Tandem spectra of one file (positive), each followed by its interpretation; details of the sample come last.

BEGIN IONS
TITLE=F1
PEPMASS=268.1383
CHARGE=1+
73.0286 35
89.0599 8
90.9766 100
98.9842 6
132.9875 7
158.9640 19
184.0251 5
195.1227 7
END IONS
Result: Low-mass fragments fit 89.0599 C4H9O2+, 73.0286 C3H5O2+. RT 442 s.

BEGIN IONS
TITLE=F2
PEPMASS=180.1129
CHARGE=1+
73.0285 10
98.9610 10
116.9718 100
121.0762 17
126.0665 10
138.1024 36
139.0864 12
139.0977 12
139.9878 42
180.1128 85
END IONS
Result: C9H14N3O+; most likely C9H13N3O as [M+H]+. No structure assigned. RT 442 s.

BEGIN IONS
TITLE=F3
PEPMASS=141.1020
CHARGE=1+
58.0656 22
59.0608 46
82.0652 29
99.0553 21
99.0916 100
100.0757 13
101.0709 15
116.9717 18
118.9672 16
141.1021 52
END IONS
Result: C7H13N2O+; most likely C7H12N2O as [M+H]+. No structure assigned. RT 444 s.
Peak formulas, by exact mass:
  141.1021 C7H13N2O+ precursor
  101.0709 C4H9N2O+ (loss of C3H4)
  100.0757 C5H10NO+ (loss of C2H3N)
  99.0916 C5H11N2+ (loss of C2H2O)
  99.0553 C4H7N2O+ (loss of C3H6)
  82.0652 C5H8N+ (loss of C2H5NO)
  59.0608 C2H7N2+ (loss of C5H6O)
  58.0656 C3H8N+ (loss of C4H5NO)

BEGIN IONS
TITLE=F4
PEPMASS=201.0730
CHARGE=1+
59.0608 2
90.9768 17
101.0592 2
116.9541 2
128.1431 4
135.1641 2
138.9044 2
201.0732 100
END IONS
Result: Not annotated. RT 444 s.

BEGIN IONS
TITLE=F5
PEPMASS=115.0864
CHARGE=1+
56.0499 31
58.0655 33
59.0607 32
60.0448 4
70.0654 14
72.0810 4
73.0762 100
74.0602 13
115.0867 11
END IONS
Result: C5H11N2O+; most likely C5H10N2O as [M+H]+. No structure assigned. RT 445 s.
Peak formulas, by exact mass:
  115.0867 C5H11N2O+ precursor
  74.0602 C3H8NO+ (loss of C2H3N)
  73.0762 C3H9N2+ (loss of C2H2O)
  72.0810 C4H10N+ (loss of HNCO)
  70.0654 C4H8N+ (loss of CH3NO)
  60.0448 C2H6NO+ (loss of C3H5N)
  59.0607 C2H7N2+ (loss of C3H4O)
  58.0655 C3H8N+ (loss of C2H3NO)
  56.0499 C3H6N+ (loss of C2H5NO)
Candidates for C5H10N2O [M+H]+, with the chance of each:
  N-(1-aminopropylidene)acetamide, CCC(N)=NC(C)=O 10%
  N-ethanimidoyl-N-methylacetamide, CC(=N)N(C)C(C)=O 5%
  other 85%

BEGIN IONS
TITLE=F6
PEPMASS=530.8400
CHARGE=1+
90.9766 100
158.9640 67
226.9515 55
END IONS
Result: Likely salt cluster ion: C5H9O12Cl2Na7K+. RT 446 s.

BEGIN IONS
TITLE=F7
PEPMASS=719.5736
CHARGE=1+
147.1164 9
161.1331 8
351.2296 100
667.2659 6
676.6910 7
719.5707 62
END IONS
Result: Probably CE 22:6, C49H76O2, as [M+Na]+. RT 448 s.
Peak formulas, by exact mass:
  719.5707 C49H76NaO2+ precursor
  351.2296 C22H32NaO2+
  161.1331 C12H17+
  147.1164 C11H15+

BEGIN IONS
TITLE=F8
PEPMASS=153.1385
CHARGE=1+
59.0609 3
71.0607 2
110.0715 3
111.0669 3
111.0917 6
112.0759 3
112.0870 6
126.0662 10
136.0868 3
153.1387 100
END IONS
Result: Ion formula probably C9H17N2+. RT 449 s.

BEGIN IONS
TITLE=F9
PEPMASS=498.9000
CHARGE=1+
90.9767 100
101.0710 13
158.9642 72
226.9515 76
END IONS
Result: Likely salt cluster ion: C7H3O10F6Na6+. RT 450 s.

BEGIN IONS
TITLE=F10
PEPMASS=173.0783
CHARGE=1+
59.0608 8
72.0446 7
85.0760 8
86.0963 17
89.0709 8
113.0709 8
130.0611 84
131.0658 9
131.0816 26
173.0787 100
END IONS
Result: Low-mass fragments fit 131.0816 C5H11N2O2+, 113.0709 C5H9N2O+. RT 451 s.

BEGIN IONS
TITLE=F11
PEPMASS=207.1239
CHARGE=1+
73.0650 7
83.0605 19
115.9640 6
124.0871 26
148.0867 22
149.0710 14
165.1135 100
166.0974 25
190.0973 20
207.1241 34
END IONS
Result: C10H15N4O+; most likely C10H14N4O as [M+H]+. No structure assigned. RT 451 s.
Peak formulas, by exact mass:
  207.1241 C10H15N4O+ precursor
  190.0973 C10H12N3O+ (loss of NH3)
  166.0974 C8H12N3O+ (loss of C2H3N)
  165.1135 C8H13N4+ (loss of C2H2O)
  149.0710 C8H9N2O+ (loss of C2H6N2)
  148.0867 C8H10N3+ (loss of C2H5NO)
  124.0871 C6H10N3+ (loss of C4H5NO)
  83.0605 C4H7N2+ (loss of C6H8N2O)
  73.0650 C4H9O+ (loss of C6H6N4)

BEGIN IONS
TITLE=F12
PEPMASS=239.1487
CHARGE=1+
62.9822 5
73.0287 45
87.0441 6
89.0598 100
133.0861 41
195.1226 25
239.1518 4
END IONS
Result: [M+H]+ of C10H22O6, probably pentaethylene glycol, OCCOCCOCCOCCOCCO. Likely class: Organooxygen compounds. RT 452 s.
Peak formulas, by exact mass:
  195.1226 C8H19O5+ (loss of C2H4O)
  133.0861 C6H13O3+ (*CCOCCOCCO)
  89.0598 C4H9O2+ (*CCOCCO)
  87.0441 C4H7O2+ (loss of C6H16O4)
  73.0287 C3H5O2+ (loss of C7H18O4)
Candidates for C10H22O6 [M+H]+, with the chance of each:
  pentaethylene glycol, OCCOCCOCCOCCOCCO 88%
  other 12%

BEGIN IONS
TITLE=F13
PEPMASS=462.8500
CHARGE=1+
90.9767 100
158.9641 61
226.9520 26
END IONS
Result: Likely salt cluster ion: C4H8O10Cl2Na6K+. RT 452 s.

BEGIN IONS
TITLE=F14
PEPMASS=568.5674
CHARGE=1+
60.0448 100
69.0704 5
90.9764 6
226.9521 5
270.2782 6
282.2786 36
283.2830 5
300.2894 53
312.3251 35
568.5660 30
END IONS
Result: Ion formula probably C36H74NO3+. RT 454 s.
Peak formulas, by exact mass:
  568.5660 C36H74NO3+ precursor
  312.3251 C20H42NO+
  300.2894 C18H38NO2+
  282.2786 C18H36NO+
  270.2782 C17H36NO+
  69.0704 C5H9+
  60.0448 C2H6NO+

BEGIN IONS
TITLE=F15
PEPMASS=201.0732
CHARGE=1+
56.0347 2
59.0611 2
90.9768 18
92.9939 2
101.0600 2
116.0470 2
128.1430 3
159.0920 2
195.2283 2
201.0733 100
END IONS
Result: Ion formula probably C7H14NaO5+. This scan alone may not settle the call. RT 455 s.

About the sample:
Source given for the study: environmental samples
Mass spectrometer: Q Exactive
Preparation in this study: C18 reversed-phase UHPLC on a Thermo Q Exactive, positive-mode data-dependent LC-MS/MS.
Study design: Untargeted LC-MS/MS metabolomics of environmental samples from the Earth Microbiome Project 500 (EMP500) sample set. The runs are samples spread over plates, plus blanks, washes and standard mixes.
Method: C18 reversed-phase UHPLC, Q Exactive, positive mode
Study: EMP 500 Metabolomics
